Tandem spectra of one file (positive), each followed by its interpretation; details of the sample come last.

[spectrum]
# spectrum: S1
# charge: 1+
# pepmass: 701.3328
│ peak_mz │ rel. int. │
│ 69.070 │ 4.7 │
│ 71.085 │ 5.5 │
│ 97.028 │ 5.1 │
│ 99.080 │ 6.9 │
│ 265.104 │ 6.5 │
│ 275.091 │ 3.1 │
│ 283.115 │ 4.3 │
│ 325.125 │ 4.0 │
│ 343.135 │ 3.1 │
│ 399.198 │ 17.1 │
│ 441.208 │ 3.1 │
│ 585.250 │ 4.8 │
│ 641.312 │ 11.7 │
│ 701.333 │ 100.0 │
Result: Ion C32H54NaO15+, likely [M+Na]+ of C32H54O15; structure open. (p = 0.80). It comes off at 6.5 min.
Assigned peaks: 69.070 C5H9+ | 71.085 C5H11+ | 97.028 C5H5O2+ | 99.080 C6H11O+ | 265.104 C12H18NaO5+ | 275.091 C15H15O5+ | 283.115 C12H20NaO6+ | 325.125 C14H22NaO7+ | 343.135 C14H24NaO8+ | 399.198 C18H32NaO8+ | 441.208 C20H34NaO9+ | 585.250 C26H42NaO13+ (C6H12O2 lost) | 641.312 C30H50NaO13+ (C2H4O2 lost) | 701.333 precursor

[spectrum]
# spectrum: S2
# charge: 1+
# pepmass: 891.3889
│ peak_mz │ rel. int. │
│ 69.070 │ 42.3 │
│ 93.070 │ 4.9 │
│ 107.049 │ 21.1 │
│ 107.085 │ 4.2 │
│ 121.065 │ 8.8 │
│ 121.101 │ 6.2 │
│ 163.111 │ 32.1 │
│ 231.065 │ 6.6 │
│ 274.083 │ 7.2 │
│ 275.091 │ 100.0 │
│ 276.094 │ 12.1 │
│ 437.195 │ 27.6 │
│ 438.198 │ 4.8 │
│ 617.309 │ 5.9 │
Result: Small ions: 163.111 C11H15O+, 121.065 C8H9O+, 107.049 C7H7O+, 69.070 C5H9+. No formula scored well. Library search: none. It comes off at 6.6 min.

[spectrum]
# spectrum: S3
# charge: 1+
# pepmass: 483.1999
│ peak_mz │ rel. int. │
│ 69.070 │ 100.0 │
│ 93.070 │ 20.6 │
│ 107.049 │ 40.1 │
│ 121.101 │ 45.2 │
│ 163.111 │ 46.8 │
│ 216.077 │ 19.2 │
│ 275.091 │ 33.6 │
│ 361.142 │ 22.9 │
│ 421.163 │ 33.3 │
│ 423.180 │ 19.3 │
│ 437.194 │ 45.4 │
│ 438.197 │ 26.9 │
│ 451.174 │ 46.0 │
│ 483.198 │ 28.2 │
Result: Best ion formula, uncertain: C27H31O8+. (p = 0.88). It comes off at 6.6 min.
Assigned peaks: 69.070 C5H9+ | 93.070 C7H9+ | 107.049 C7H7O+ | 163.111 C11H15O+ | 216.077 C13H12O3+• | 275.091 C15H15O5+ | 361.142 C23H21O4+ (C4H10O4 lost) | 421.163 C25H25O6+ (C2H6O2 lost) | 423.180 C25H27O6+ (C2H4O2 lost) | 437.194 C26H29O6+ (CH2O2 lost) | 451.174 C26H27O7+ (CH4O lost) | 483.198 precursor

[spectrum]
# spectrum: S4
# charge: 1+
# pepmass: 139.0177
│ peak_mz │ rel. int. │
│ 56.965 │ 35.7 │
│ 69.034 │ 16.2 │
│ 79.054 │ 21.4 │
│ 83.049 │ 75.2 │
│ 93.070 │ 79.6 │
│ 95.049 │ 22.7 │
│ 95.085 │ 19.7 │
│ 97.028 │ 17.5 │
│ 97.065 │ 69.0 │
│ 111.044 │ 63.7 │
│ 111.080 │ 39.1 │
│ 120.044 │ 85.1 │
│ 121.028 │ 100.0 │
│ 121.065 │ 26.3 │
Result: Probably not a sample metabolite as such: calcium adduct ion, CaC4H7N2O+. A better scan would help confirm this. (p = 0.77). It comes off at 6.6 min.

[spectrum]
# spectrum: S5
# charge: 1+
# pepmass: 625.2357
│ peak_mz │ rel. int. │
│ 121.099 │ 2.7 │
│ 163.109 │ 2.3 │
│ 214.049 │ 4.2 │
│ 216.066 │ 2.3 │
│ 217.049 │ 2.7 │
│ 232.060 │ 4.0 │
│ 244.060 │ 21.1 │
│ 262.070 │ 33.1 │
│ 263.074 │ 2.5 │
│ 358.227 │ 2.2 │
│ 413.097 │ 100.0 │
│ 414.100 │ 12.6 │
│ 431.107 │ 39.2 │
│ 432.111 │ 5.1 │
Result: Candidate ion formulas, none certain: C30H38N2NaO11+ 0.20. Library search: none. It comes off at 6.6 min.

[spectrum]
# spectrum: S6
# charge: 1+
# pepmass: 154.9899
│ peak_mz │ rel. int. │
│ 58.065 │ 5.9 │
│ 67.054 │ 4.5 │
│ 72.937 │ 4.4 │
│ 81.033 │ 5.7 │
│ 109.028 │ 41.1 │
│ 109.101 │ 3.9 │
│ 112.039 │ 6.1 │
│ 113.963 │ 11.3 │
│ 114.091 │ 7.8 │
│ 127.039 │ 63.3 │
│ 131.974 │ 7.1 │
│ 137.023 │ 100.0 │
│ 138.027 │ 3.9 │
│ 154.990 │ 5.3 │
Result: Probably not a sample metabolite as such: iron adduct ion, FeC4H7N2O+. A better scan would help confirm this. (p = 0.91). It comes off at 6.6 min.

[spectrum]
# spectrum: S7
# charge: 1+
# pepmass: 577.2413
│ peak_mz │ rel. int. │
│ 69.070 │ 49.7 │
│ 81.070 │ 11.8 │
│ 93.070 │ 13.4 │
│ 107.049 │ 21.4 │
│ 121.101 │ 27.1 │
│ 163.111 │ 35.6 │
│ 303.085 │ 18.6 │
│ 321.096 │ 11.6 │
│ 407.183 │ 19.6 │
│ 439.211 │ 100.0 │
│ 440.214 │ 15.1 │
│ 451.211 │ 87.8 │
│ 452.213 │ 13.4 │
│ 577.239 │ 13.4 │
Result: Small ions: 163.111 C11H15O+, 107.049 C7H7O+, 93.070 C7H9+, 81.070 C6H9+, 69.070 C5H9+. No formula scored well. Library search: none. It comes off at 6.6 min.

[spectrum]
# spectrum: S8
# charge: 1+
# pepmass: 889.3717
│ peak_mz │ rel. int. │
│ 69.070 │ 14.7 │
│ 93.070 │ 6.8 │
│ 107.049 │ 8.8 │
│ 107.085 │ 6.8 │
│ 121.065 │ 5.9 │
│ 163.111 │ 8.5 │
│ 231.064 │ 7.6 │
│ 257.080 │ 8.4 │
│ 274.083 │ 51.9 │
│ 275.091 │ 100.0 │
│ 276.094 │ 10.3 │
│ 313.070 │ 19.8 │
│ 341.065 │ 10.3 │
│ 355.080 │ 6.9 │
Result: Small ions: 163.111 C11H15O+, 121.065 C8H9O+, 107.085 C8H11+, 107.049 C7H7O+, 93.070 C7H9+, 69.070 C5H9+. No formula scored well. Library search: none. It comes off at 6.6 min.

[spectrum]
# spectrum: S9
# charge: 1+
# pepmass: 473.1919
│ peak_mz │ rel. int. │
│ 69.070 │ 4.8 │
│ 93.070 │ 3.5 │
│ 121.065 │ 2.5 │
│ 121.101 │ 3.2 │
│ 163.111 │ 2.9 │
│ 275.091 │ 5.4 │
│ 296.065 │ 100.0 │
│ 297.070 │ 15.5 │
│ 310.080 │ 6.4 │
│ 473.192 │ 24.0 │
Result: Best ion formula, uncertain: C27H30NaO6+. Another ion of the same compound would help confirm this. (p = 0.55). It comes off at 6.6 min.
Assigned peaks: 69.070 C5H9+ | 275.091 C15H15O5+ (C12H15NaO lost) | 296.065 C15H13NaO5+• | 473.192 precursor

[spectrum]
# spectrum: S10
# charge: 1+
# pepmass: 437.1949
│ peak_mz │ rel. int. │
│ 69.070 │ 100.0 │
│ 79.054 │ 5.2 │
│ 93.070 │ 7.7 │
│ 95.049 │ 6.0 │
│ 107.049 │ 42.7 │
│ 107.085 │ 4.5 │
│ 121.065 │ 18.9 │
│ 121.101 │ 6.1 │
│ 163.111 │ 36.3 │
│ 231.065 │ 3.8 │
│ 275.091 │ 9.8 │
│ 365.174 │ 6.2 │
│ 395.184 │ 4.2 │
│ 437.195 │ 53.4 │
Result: Best ion formula, uncertain: C26H29O6+. (p = 0.56). It comes off at 6.6 min.
Assigned peaks: 69.070 C5H9+ | 79.054 C6H7+ | 93.070 C7H9+ | 95.049 C6H7O+ | 107.049 C7H7O+ | 107.085 C8H11+ | 121.065 C8H9O+ | 163.111 C11H15O+ | 275.091 C15H15O5+ (C11H14O lost) | 365.174 C23H25O4+ (C3H4O2 lost) | 395.184 C24H27O5+ (C2H2O lost) | 437.195 precursor

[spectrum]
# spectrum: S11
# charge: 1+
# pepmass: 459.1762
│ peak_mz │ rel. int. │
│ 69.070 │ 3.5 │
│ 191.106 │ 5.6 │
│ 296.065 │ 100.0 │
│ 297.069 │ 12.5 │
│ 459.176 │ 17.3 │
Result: Ion C26H28NaO6+, likely [M+Na]+ of C26H28O6; structure open. (p = 0.85). It comes off at 6.7 min.
Assigned peaks: 191.106 C12H15O2+ | 296.065 C15H13NaO5+• | 459.176 precursor

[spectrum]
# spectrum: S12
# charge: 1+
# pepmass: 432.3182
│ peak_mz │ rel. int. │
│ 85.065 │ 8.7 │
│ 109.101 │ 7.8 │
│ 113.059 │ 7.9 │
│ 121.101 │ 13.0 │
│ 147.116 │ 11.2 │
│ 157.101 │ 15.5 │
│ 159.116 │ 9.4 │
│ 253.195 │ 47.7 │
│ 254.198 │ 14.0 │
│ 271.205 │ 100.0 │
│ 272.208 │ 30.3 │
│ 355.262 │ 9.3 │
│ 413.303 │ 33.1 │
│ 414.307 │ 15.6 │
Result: Best ion formula, uncertain: C27H43O4+. What was isolated is the M+1 isotope of that ion. (p = 0.54). It comes off at 6.7 min.

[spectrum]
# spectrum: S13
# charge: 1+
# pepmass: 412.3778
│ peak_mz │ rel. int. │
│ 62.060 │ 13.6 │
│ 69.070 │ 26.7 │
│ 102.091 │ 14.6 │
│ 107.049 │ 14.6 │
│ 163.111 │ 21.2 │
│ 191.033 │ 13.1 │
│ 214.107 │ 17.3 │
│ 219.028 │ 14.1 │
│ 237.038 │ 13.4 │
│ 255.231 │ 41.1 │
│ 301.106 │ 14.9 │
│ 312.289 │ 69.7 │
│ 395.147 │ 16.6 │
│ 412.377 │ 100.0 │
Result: Best ion formula, uncertain: C25H50NO3+. (p = 0.69). It comes off at 6.7 min.
Assigned peaks: 62.060 C2H8NO+ | 69.070 C5H9+ | 102.091 C5H12NO+ | 107.049 C7H7O+ | 163.111 C11H15O+ | 255.231 C16H31O2+ (C9H19NO lost) | 312.289 C19H38NO2+ (C6H12O lost) | 412.377 precursor

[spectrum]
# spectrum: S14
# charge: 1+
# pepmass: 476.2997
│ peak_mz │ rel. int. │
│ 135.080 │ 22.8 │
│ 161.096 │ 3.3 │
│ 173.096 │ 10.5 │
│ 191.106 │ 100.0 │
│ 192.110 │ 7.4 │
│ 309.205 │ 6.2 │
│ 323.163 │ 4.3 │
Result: Likely CCCCOCCOCC(O)COc1ccc(C(C)(C)c2ccc(OCC3CO3)cc2)cc1 (C27H38O6, [M+NH4]+). (p = 0.78). It comes off at 6.7 min.
Possible structures for C27H38O6 [M+NH4]+ (probability): CCCCOCCOCC(O)COc1ccc(C(C)(C)c2ccc(OCC3CO3)cc2)cc1 78% | none of these 22%
Assigned peaks: 135.080 C9H11O+ | 173.096 C12H13O+ | 191.106 C12H15O2+ (piece *C(C)(C)c1ccc(OCC2CO2)cc1) | 309.205 C18H29O4+ (piece *C(C)(C)c1ccc(OCC(O)COCCOCCCC)cc1)

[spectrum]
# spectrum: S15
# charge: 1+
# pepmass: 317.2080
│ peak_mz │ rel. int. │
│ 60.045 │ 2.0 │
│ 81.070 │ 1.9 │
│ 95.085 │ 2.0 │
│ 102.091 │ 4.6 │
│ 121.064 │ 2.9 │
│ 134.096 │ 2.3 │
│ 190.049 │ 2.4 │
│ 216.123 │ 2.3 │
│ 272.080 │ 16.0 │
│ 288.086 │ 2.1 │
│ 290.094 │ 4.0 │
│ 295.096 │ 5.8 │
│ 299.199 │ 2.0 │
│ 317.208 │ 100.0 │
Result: Best ion formula, uncertain: C18H30NaO3+. A better scan would help confirm this. It comes off at 6.7 min.

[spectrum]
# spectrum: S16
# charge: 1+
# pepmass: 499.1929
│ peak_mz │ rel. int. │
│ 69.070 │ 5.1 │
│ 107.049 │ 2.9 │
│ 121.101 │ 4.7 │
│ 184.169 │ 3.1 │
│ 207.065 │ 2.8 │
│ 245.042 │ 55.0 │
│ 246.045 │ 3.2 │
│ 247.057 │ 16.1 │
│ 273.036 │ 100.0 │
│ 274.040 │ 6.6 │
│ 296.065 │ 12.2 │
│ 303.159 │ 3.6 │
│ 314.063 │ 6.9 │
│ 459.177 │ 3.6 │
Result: Ion C25H32NaO9+, likely [M+Na]+ of C25H32O9; structure open. (p = 0.78). It comes off at 6.7 min.
Assigned peaks: 69.070 C5H9+ | 245.042 C11H10NaO5+ | 247.057 C11H12NaO5+ | 273.036 C12H10NaO6+ | 296.065 C15H13NaO5+•

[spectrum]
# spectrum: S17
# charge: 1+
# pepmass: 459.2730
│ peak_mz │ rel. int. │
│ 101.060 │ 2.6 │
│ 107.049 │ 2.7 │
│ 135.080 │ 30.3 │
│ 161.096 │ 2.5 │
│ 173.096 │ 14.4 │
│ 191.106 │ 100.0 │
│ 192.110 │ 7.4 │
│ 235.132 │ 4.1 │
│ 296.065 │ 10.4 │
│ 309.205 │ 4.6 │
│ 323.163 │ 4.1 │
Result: Likely CCCCOCCOCC(O)COc1ccc(C(C)(C)c2ccc(OCC3CO3)cc2)cc1 (C27H38O6, [M+H]+). Class: Benzene and substituted derivatives. (p = 0.71). It comes off at 6.7 min.
Possible structures for C27H38O6 [M+H]+ (probability): CCCCOCCOCC(O)COc1ccc(C(C)(C)c2ccc(OCC3CO3)cc2)cc1 71% | none of these 29%
Assigned peaks: 135.080 C9H11O+ | 173.096 C12H13O+ | 191.106 C12H15O2+ (piece *C(C)(C)c1ccc(OCC2CO2)cc1) | 235.132 C14H19O3+ | 309.205 C18H29O4+ (piece *C(C)(C)c1ccc(OCC(O)COCCOCCCC)cc1)

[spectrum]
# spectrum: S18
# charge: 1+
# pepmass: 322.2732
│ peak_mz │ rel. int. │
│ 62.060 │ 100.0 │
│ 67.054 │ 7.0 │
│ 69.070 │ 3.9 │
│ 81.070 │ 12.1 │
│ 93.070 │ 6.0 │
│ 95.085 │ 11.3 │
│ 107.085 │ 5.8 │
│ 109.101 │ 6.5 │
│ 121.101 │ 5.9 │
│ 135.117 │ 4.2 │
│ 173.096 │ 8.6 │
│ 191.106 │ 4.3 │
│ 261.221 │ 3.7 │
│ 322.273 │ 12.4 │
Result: A weak lead: NAE 18:3, C20H35NO2, [M+H]+. (p = 0.97). It comes off at 6.7 min.
Assigned peaks: 62.060 C2H8NO+ | 67.054 C5H7+ | 81.070 C6H9+ | 93.070 C7H9+ | 95.085 C7H11+ | 107.085 C8H11+ | 109.101 C8H13+ | 135.117 C10H15+ (C10H21NO2 lost) | 173.096 C12H13O+ (C8H23NO lost) | 322.273 precursor

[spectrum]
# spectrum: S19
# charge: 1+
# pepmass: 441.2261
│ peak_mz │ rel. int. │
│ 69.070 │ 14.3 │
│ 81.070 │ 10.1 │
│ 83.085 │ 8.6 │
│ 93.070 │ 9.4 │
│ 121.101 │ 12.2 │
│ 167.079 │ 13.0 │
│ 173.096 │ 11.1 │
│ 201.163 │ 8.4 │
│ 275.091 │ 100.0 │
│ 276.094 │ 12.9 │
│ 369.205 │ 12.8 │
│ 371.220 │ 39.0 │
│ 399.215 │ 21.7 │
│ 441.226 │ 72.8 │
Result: Best ion formula, uncertain: C26H33O6+. (p = 0.65). It comes off at 6.8 min.
Assigned peaks: 69.070 C5H9+ | 81.070 C6H9+ | 83.085 C6H11+ | 93.070 C7H9+ | 173.096 C12H13O+ | 201.163 C15H21+ | 275.091 C15H15O5+ (C11H18O lost) | 369.205 C23H29O4+ (C3H4O2 lost) | 371.220 C23H31O4+ (C3H2O2 lost) | 399.215 C24H31O5+ (C2H2O lost) | 441.226 precursor

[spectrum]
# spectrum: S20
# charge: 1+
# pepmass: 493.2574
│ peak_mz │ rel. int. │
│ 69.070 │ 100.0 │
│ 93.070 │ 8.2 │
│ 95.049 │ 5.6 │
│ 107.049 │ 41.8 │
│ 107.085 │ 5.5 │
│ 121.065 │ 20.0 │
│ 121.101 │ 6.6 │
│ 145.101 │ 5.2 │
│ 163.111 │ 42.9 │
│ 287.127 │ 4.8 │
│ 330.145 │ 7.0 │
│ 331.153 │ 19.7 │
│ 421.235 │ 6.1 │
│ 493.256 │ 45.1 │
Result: Candidate ion formulas, none certain: C30H37O6+ 0.85. If C30H37O6+: assigned ions: 421.235 C27H33O4+, 331.153 C19H23O5+, 287.127 C17H19O4+, 163.111 C11H15O+, 145.101 C11H13+, 121.065 C8H9O+, 107.085 C8H11+, 107.049 C7H7O+, 95.049 C6H7O+, 93.070 C7H9+, 69.070 C5H9+. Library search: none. It comes off at 6.8 min.

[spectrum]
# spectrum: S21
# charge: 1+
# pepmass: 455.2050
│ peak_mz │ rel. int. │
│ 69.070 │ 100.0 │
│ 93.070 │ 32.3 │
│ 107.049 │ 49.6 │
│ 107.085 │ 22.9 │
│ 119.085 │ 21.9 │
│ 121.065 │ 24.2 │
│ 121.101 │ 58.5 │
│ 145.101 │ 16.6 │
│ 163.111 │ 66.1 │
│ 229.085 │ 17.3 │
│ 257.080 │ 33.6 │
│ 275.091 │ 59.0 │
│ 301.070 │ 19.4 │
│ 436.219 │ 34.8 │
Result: Ion C26H31O7+, likely [M+H]+ of C26H30O7; structure open. (p = 0.88). It comes off at 6.8 min.
Possible structures for C26H30O7 [M+H]+ (probability): Bulgarialactone D, CCC(C)C=CC=CC=CC(=O)C=C(O)C1=C2CC3=C(COC(CO)C3)C(=O)C2(C)OC1=O 38% | none of these 62%
Assigned peaks: 69.070 C5H9+ | 93.070 C7H9+ | 107.049 C7H7O+ | 107.085 C8H11+ | 119.085 C9H11+ | 121.065 C8H9O+ | 145.101 C11H13+ | 163.111 C11H15O+ | 229.085 C14H13O3+ | 257.080 C15H13O4+ (C11H18O3 lost) | 275.091 C15H15O5+ (C11H16O2 lost) | 301.070 C16H13O6+ (C10H18O lost)

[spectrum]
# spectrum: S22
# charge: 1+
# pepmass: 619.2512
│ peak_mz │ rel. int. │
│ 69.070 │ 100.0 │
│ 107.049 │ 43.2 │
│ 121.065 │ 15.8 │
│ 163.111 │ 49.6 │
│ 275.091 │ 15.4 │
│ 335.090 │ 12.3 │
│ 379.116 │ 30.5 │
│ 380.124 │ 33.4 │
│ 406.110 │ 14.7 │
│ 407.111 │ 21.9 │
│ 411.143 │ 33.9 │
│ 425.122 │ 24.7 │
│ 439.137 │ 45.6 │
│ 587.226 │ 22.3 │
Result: Neutral losses: CH4O to 587.226. Small ions: 163.111 C11H15O+, 121.065 C8H9O+, 107.049 C7H7O+, 69.070 C5H9+. Candidate ion formulas, none certain: C27H43N2O12S+ 0.44. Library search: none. It comes off at 6.8 min.

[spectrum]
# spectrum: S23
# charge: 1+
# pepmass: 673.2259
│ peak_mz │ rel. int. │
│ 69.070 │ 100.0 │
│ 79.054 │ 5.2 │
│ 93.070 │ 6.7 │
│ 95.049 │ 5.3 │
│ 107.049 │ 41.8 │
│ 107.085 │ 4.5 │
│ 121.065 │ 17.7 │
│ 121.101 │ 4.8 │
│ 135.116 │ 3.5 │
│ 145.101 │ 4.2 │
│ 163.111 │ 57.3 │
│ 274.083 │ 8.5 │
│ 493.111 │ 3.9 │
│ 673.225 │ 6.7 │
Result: Candidate ion formulas, none certain: C37H37O12+ 0.75. Top candidate: [M+H]+ of C37H36O12. If C37H37O12+: assigned ions: 163.111 C11H15O+, 145.101 C11H13+, 121.065 C8H9O+, 107.085 C8H11+, 107.049 C7H7O+, 95.049 C6H7O+, 93.070 C7H9+, 79.054 C6H7+, 69.070 C5H9+. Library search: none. It comes off at 6.8 min.

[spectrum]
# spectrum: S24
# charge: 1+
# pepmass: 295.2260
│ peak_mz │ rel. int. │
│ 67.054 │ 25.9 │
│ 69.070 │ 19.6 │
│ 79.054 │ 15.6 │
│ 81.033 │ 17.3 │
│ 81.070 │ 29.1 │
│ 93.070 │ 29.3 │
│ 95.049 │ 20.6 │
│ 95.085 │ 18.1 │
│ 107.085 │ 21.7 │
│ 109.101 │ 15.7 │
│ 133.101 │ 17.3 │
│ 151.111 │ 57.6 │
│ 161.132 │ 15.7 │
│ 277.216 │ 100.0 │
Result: A weak lead: FA 18:3;O, C18H30O3, [M+H]+. (p = 0.56). It comes off at 6.8 min.
Assigned peaks: 67.054 C5H7+ | 69.070 C5H9+ | 79.054 C6H7+ | 81.033 C5H5O+ | 81.070 C6H9+ | 93.070 C7H9+ | 95.049 C6H7O+ | 95.085 C7H11+ | 107.085 C8H11+ (C10H20O3 lost) | 109.101 C8H13+ (C10H18O3 lost) | 133.101 C10H13+ (C8H18O3 lost) | 151.111 C10H15O+ (C8H16O2 lost) | 161.132 C12H17+ (C6H14O3 lost) | 277.216 C18H29O2+ (H2O lost)

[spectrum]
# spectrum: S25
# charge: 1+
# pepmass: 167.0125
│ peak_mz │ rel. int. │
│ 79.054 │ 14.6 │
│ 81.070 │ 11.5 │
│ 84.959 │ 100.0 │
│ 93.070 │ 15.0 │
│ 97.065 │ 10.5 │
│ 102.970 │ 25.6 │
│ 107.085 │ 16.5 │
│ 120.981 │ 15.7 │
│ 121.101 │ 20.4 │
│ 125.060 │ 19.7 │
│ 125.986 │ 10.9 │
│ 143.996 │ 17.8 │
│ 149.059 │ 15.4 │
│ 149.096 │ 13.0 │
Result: Best ion formula, uncertain: C11H3O2+. May be an in-source fragment. Some main peaks are unassigned, so the spectrum may be mixed. It comes off at 6.8 min.

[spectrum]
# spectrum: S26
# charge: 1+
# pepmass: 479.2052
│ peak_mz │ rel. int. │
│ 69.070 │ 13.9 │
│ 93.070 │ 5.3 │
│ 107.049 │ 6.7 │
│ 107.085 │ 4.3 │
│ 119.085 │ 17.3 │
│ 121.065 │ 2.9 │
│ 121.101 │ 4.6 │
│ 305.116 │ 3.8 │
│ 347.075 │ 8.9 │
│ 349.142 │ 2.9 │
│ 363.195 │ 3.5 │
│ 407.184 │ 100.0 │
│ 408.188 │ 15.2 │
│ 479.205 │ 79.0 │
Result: Likely bisorbibutenolide, CC=CC=CC(=O)C1C(C2(C)OC(=O)C(C)=C2O)C2C(=C(O)C=CC=CC)C(=O)C1(C)C(=O)C2(C)O (C28H32O8, [M+H-H2O]+). A better scan would help confirm this. (p = 0.71). It comes off at 6.8 min.
Possible structures for C28H32O8 [M+H-H2O]+ (probability): bisorbibutenolide, CC=CC=CC(=O)C1C(C2(C)OC(=O)C(C)=C2O)C2C(=C(O)C=CC=CC)C(=O)C1(C)C(=O)C2(C)O 71% | none of these 29%
Assigned peaks: 69.070 C5H9+ (piece *C=CC=CC) | 93.070 C7H9+ | 107.049 C7H7O+ | 107.085 C8H11+ | 119.085 C9H11+ | 407.184 C25H27O5+ (C3H4O2 lost) | 479.205 precursor

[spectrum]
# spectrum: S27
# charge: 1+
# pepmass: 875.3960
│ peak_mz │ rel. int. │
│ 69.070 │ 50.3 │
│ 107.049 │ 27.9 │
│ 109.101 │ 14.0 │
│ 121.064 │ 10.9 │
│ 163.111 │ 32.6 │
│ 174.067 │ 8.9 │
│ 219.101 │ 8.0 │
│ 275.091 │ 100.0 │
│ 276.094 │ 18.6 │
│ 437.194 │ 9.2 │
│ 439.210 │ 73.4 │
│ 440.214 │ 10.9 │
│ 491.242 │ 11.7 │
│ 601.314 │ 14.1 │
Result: Small ions: 163.111 C11H15O+, 121.064 C8H9O+, 109.101 C8H13+, 107.049 C7H7O+, 69.070 C5H9+. No formula scored well. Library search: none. It comes off at 6.8 min.

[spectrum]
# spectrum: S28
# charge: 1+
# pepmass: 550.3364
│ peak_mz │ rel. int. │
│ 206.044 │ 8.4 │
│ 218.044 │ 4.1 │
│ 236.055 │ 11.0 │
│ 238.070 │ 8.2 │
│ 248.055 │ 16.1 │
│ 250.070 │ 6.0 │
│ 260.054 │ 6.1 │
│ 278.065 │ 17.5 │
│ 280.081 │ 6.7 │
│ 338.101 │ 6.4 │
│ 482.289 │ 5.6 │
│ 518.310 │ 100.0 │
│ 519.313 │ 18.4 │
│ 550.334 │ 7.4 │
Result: Best ion formula, uncertain: C30H48NO8+. A better scan would help confirm this. (p = 0.52). It comes off at 6.8 min.
Assigned peaks: 206.044 C10H8NO4+ | 218.044 C11H8NO4+ | 236.055 C11H10NO5+ | 238.070 C11H12NO5+ | 248.055 C12H10NO5+ | 250.070 C12H12NO5+ | 260.054 C13H10NO5+ | 278.065 C13H12NO6+ | 280.081 C13H14NO6+ | 482.289 C29H40NO5+ (CH8O3 lost) | 518.310 C29H44NO7+ (CH4O lost) | 550.334 precursor

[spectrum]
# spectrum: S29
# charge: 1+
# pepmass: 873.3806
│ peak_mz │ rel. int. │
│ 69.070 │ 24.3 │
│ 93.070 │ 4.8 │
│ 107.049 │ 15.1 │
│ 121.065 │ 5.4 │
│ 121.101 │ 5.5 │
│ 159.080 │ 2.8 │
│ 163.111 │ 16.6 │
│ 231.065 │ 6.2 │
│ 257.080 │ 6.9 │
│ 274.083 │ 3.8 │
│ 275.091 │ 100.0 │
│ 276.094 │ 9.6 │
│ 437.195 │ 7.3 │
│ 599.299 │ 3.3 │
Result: Small ions: 163.111 C11H15O+, 121.065 C8H9O+, 107.049 C7H7O+, 69.070 C5H9+. No formula scored well. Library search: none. It comes off at 6.9 min.

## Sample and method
Species: Alternaria
Mass spectrometer: Q Exactive
Study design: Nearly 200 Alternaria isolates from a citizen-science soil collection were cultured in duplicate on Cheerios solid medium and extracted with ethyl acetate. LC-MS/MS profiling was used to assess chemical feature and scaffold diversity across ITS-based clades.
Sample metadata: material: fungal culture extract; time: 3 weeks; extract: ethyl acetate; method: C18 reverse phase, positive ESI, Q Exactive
Data set: Chemical and Genetic Fungal Diversity
Keywords: LCMS, ALTERNARIA
